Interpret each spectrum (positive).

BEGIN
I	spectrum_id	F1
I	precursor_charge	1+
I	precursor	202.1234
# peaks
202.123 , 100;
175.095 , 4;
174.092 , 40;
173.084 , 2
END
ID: [M+H]+ of C13H15NO; best candidate, uncertain: 6-ethoxy-2,4-dimethylquinoline, CCOc1ccc2nc(C)cc(C)c2c1. Retention time: 343 s.
Possible structures for C13H15NO [M+H]+ (probability): 6-ethoxy-2,4-dimethylquinoline, CCOc1ccc2nc(C)cc(C)c2c1, p=67%; other, p=33%
Peak assignments: 174.092 C11H12NO+; 202.123 C13H16NO+ (precursor)

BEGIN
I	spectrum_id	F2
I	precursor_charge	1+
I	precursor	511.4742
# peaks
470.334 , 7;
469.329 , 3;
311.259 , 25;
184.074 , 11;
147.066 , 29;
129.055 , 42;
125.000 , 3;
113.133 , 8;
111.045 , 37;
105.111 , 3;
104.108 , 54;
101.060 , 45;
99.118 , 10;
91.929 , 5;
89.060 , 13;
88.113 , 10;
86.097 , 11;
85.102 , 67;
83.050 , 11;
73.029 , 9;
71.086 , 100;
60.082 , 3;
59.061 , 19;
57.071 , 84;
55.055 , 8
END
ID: Small ions: 113.133 C8H17+, 104.108 C5H14NO+, 99.118 C7H15+, 89.060 C4H9O2+, 88.113 C5H14N+, 86.097 C5H12N+, 85.102 C6H13+, 73.029 C3H5O2+, 71.086 C5H11+, 59.061 C2H7N2+, 57.071 C4H9+, 55.055 C4H7+. Retention time: 344 s.

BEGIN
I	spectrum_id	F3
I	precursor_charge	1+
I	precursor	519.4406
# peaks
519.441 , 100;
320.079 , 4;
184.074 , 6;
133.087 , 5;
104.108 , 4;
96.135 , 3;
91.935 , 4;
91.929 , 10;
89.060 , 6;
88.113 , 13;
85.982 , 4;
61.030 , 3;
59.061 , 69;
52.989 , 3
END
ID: The ion is C31H60NaO4+. This ion alone may not settle the call. Retention time: 345 s.

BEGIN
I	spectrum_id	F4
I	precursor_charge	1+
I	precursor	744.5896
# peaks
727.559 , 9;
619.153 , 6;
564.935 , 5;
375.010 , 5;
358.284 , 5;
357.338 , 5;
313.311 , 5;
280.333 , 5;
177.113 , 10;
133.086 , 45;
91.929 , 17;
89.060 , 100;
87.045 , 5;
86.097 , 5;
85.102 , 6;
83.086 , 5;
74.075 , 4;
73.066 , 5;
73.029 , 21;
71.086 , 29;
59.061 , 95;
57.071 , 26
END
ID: Small ions: 89.060 C4H9O2+, 85.102 C6H13+, 83.086 C6H11+, 73.066 C4H9O+, 73.029 C3H5O2+, 71.086 C5H11+, 59.061 C2H7N2+, 57.071 C4H9+. Retention time: 346 s.

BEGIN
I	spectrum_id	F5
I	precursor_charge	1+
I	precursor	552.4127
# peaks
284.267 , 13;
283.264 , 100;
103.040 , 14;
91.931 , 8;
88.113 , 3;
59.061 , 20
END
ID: [M+NH4]+ of C28H54O9; probably CCCCCCCCCCCCCCCC(=O)OCCOCCOCCOCCOCCOCC(=O)O or a near isomer. Retention time: 346 s.
Possible structures for C28H54O9 [M+NH4]+ (probability): CCCCCCCCCCCCCCCC(=O)OCCOCCOCCOCCOCCOCC(=O)O, p=72%; other, p=28%
Peak assignments: 103.040 C4H7O3+; 283.264 C18H35O2+

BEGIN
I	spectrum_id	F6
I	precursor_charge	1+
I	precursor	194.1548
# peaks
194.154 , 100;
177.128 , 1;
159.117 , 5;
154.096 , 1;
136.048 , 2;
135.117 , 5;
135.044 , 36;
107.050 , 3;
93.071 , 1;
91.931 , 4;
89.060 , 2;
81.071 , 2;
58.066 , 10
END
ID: C12H20NO+; most likely C12H19NO as [M+H]+. No structure assigned. Retention time: 346 s.

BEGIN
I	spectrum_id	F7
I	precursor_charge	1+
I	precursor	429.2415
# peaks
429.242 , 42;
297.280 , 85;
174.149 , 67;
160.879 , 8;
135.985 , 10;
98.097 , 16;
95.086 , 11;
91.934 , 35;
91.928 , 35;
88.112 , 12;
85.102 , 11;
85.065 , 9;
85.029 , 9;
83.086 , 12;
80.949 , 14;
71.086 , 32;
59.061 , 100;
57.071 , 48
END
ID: Candidate ion formulas, none certain: C21H37N2O5S+ (78% of fragment height). Small ions: 98.097 C6H12N+, 95.086 C7H11+, 88.112 C5H14N+, 85.102 C6H13+, 85.029 C4H5O2+, 83.086 C6H11+, 71.086 C5H11+, 59.061 C2H7N2+, 57.071 C4H9+. Retention time: 349 s.

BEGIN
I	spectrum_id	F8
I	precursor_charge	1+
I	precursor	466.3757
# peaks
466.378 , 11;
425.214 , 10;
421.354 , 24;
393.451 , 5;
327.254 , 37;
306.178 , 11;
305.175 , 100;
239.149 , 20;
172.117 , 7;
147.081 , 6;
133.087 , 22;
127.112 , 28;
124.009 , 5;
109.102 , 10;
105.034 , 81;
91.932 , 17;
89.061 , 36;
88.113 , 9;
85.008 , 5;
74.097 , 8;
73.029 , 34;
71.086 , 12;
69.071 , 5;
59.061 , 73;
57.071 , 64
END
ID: Small ions: 109.102 C8H13+, 89.061 C4H9O2+, 88.113 C5H14N+, 74.097 C4H12N+, 73.029 C3H5O2+, 71.086 C5H11+, 69.071 C5H9+, 59.061 C2H7N2+, 57.071 C4H9+. Retention time: 350 s.

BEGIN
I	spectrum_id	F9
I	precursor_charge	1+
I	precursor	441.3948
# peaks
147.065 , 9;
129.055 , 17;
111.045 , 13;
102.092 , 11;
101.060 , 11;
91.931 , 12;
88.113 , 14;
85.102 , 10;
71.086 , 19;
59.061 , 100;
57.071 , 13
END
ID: C27H53O4+; most likely C27H52O4 as [M+H]+. No structure assigned. Much of the strong signal is not assigned to this ion. Retention time: 350 s.

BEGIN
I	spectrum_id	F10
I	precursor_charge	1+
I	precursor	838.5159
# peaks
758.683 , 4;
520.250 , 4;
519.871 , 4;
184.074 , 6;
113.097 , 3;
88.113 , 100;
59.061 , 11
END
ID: Small ions: 88.113 C5H14N+, 59.061 C2H7N2+. Retention time: 350 s.

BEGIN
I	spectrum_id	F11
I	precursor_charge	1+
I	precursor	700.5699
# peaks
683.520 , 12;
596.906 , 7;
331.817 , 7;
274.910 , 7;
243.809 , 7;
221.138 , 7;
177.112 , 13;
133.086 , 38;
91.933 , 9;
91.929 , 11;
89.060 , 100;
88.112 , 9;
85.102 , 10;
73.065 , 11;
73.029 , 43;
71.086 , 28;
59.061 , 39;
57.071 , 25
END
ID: Small ions: 89.060 C4H9O2+, 88.112 C5H14N+, 85.102 C6H13+, 73.029 C3H5O2+, 71.086 C5H11+, 59.061 C2H7N2+, 57.071 C4H9+. Retention time: 350 s.

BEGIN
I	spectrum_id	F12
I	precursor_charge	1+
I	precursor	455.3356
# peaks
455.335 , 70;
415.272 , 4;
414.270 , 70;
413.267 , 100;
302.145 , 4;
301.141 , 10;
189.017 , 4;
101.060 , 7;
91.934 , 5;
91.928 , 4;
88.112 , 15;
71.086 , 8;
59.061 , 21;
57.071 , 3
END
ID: Small ions: 88.112 C5H14N+, 71.086 C5H11+, 59.061 C2H7N2+. Retention time: 351 s.

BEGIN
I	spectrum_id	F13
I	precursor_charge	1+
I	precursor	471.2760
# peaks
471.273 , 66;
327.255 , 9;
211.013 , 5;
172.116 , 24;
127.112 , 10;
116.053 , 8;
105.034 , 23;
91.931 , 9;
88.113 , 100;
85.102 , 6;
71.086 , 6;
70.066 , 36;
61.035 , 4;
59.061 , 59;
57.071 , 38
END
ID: Small ions: 88.113 C5H14N+, 85.102 C6H13+, 71.086 C5H11+, 70.066 C4H8N+, 59.061 C2H7N2+, 57.071 C4H9+. Retention time: 351 s.

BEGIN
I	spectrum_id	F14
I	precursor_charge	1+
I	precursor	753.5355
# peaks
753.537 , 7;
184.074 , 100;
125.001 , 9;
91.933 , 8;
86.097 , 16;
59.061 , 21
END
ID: Small ions: 86.097 C5H12N+, 59.061 C2H7N2+. Retention time: 352 s.

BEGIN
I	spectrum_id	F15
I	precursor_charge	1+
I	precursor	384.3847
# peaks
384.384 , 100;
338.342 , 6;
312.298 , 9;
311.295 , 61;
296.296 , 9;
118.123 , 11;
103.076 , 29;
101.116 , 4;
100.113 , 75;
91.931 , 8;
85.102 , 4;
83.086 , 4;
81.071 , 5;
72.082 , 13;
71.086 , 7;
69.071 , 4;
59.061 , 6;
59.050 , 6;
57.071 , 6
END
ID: [M+H]+ of C24H49NO2; a weak lead is Diethylaminoethyl stearate, CCCCCCCCCCCCCCCCCC(=O)OCCN(CC)CC or something close to it. Likely class: Fatty Acyls. Retention time: 353 s.
Possible structures for C24H49NO2 [M+H]+ (probability): Diethylaminoethyl stearate, CCCCCCCCCCCCCCCCCC(=O)OCCN(CC)CC, p=59%; other, p=41%
Peak assignments: 57.071 C4H9+; 59.050 C3H7O+; 69.071 C5H9+; 71.086 C5H11+; 72.082 C4H10N+; 81.071 C6H9+; 83.086 C6H11+; 85.102 C6H13+; 100.113 C6H14N+; 103.076 C5H11O2+; 118.123 C6H16NO+; 296.296 C19H38NO+; 311.295 C20H39O2+; 338.342 C22H44NO+; 384.384 C24H50NO2+ (precursor)

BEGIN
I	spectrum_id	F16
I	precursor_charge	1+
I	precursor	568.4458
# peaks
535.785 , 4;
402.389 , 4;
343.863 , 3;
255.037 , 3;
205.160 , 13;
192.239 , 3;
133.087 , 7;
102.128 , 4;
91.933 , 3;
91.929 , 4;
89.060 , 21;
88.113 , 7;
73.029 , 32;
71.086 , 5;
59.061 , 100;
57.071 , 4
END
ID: Candidate ion formulas, none certain: C35H58N3O3+ (75% of fragment height). Small ions: 89.060 C4H9O2+, 88.113 C5H14N+, 73.029 C3H5O2+, 59.061 C2H7N2+. Retention time: 353 s.

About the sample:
Sample origin: Homo sapiens
Instrument: Q-Exactive
Preparation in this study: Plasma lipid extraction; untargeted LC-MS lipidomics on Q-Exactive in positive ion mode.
Method: positive mode LC-MS, Q-Exactive
Material: plasma
Clinical group: early-stage lung cancer
Data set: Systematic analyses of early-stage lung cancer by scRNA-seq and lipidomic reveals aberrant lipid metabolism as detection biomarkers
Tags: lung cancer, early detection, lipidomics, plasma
